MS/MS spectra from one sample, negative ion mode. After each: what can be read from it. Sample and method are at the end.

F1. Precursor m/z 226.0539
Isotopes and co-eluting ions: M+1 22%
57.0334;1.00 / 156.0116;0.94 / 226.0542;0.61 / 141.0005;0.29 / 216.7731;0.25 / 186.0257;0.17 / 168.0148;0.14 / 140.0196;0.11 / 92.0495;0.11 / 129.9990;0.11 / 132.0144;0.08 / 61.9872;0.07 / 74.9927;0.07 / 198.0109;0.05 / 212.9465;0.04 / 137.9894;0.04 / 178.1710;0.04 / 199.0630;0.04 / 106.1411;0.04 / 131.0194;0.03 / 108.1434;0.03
Formula candidates: C10H12NO3S- (score 0.51, explains 43%). Top candidate: [M-H]- of C10H13NO3S. Under C10H12NO3S-: assigned ions: 156.0116 C6H6NO2S-, 141.0005 C6H5O2S-, 92.0495 C6H6N-, 57.0334 C3H5O-. RT 12.3 min. Energy setting: 35.

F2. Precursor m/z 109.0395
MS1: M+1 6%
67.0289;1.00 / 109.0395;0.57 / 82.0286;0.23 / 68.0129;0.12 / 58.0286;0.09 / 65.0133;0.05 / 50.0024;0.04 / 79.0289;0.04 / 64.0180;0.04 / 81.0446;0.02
Neutral losses: HCN to 82.0286, C2H2O to 67.0289. Fragments with one fitting formula: 82.0286 C4H4NO-, 68.0129 C3H2NO-, 67.0289 C3H3N2-. RT 12.2 min. Energy setting: 35.

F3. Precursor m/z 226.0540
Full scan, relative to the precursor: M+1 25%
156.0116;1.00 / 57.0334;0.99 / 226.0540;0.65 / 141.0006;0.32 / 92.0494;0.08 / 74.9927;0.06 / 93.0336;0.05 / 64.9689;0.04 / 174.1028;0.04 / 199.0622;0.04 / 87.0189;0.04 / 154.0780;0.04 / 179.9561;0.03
[M-H]- of C10H13NO3S; best candidate, uncertain: N-(3-oxobutyl)benzenesulfonamide, CC(=O)CCNS(=O)(=O)c1ccccc1. Likely class: Benzene and substituted derivatives. RT 12.7 min. Energy setting: 35.
Fragment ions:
226.0540 C10H12NO3S- (precursor)
156.0116 C6H6NO2S- loss of C4H6O
141.0006 C6H5O2S- loss of C4H7NO
93.0336 C6H5O-
92.0494 C6H6N-
64.9689 HO2S-
57.0334 C3H5O-
Ranked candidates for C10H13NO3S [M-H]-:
N-(3-oxobutyl)benzenesulfonamide, CC(=O)CCNS(=O)(=O)c1ccccc1 (0.54)
CC(C=O)CNS(=O)(=O)c1ccccc1 (in silico) (0.03)
none of these (0.43)

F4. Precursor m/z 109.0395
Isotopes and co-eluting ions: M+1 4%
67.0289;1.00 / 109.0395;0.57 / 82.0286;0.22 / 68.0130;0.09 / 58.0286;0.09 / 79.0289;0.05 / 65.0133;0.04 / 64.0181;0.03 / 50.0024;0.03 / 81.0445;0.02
Neutral losses: HCN to 82.0286, C2H2O to 67.0289. Fragments with one fitting formula: 82.0286 C4H4NO-, 68.0130 C3H2NO-, 67.0289 C3H3N2-. RT 12.6 min. Energy setting: 35.

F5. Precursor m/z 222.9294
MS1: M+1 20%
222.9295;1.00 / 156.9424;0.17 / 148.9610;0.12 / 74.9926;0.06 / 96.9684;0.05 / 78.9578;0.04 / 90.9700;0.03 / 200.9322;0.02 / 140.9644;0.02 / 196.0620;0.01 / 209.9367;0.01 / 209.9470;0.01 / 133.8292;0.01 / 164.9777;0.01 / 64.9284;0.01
Reads as inorganic or metal-containing ion. RT 12.0 min. Energy setting: 35.

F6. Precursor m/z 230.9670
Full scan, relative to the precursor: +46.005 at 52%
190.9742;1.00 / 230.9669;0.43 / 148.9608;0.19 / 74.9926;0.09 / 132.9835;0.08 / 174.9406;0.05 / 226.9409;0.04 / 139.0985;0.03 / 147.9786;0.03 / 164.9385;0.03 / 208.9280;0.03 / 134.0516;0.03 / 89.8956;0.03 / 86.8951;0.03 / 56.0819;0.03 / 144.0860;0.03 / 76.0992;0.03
Reads as inorganic or metal-containing ion. RT 12.3 min. Energy setting: 35.

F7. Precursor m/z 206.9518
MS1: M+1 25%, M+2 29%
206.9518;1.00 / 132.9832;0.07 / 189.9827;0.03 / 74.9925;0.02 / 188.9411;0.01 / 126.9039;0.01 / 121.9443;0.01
Reads as inorganic or metal-containing ion. RT 12.1 min. Energy setting: 35.

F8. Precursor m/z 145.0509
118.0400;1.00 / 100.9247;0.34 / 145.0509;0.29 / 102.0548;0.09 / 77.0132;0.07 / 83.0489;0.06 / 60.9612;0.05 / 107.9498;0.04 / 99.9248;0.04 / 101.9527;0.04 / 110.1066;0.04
C7H5N4-; most likely C7H6N4 as [M-H]-. No structure assigned. This scan alone may not settle the call. RT 12.6 min. Energy setting: 35.
Fragment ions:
145.0509 C7H5N4- (precursor)
118.0400 C6H4N3- loss of HCN
77.0132 C4HN2- loss of C3H4N2

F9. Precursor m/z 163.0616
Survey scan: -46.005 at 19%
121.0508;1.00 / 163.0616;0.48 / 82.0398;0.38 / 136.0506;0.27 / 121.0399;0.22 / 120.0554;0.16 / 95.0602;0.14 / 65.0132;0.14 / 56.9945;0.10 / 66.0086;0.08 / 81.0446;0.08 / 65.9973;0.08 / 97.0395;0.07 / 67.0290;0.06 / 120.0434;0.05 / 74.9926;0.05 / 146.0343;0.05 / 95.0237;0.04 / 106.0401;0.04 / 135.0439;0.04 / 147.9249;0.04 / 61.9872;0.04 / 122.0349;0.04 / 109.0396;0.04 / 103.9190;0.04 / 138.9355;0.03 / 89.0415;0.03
Composition C7H7N4O-; not identified further. This scan alone may not settle the call. RT 12.4 min. Energy setting: 35.
Fragment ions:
163.0616 C7H7N4O- (precursor)
146.0343 C7H4N3O- loss of NH3
136.0506 C6H6N3O- loss of HCN
121.0508 C5H5N4- loss of C2H2O
121.0399 C6H5N2O- loss of CH2N2
120.0554 C6H6N3- loss of HNCO
106.0401 C5H4N3- loss of C2H3NO
97.0395 C4H5N2O- loss of C3H2N2
95.0602 C5H7N2- loss of C2N2O
95.0237 C4H3N2O- loss of C3H4N2
82.0398 C3H4N3- loss of C4H3NO
81.0446 C4H5N2- loss of C3H2N2O
67.0290 C3H3N2- loss of C4H4N2O
65.9973 C3NO- loss of C4H7N3
65.0132 C3HN2- loss of C4H6N2O

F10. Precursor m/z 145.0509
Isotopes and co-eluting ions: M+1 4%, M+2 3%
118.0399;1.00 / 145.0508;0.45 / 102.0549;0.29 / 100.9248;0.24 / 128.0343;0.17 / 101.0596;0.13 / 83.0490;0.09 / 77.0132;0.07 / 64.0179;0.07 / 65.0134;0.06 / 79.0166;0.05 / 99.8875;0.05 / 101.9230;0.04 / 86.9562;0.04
C7H5N4-; most likely C7H6N4 as [M-H]-. No structure assigned. This scan alone may not settle the call. RT 12.2 min. Energy setting: 35.
Fragment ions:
145.0508 C7H5N4- (precursor)
118.0399 C6H4N3- loss of HCN
77.0132 C4HN2- loss of C3H4N2
65.0134 C3HN2- loss of C4H4N2
64.0179 C4H2N- loss of C3H3N3

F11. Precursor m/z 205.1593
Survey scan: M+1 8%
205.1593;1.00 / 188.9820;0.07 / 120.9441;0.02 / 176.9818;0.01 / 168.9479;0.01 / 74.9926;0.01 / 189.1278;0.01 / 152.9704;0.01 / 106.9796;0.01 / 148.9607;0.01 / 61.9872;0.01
Composition C14H21O-; not identified further. RT 12.1 min. Energy setting: 35.

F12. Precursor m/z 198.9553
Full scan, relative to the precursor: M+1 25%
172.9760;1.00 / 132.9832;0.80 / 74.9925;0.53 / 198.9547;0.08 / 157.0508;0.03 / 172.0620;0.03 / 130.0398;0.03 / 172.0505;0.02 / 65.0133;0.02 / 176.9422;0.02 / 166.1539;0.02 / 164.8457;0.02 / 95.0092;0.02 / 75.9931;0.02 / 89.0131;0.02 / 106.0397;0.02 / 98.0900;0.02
Reads as inorganic or metal-containing ion. RT 12.6 min. Energy setting: 35.

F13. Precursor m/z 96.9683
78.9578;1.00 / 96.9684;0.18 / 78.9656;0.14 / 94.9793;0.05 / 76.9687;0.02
Reads as inorganic or metal-containing ion. RT 12.5 min. Energy setting: 35.

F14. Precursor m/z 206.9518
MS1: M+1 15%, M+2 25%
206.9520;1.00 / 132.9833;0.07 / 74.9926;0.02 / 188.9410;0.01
Reads as inorganic or metal-containing ion. This scan alone may not settle the call. RT 12.7 min. Energy setting: 35.

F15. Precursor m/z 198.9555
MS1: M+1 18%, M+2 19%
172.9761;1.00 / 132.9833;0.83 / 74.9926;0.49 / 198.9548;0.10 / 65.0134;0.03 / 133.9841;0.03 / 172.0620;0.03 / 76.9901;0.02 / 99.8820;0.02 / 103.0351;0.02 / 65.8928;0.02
Reads as inorganic or metal-containing ion. RT 12.2 min. Energy setting: 35.

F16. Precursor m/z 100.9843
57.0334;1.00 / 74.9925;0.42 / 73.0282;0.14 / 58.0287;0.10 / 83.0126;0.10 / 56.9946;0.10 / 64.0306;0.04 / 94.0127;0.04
No confident match or formula. The spectrum may be mixed. RT 12.4 min. Energy setting: 35.

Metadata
Instrument: Q Exactive
Run type: standard
Method: HILIC negative mode DDA
Material: standard mix of compounds in water
Sample: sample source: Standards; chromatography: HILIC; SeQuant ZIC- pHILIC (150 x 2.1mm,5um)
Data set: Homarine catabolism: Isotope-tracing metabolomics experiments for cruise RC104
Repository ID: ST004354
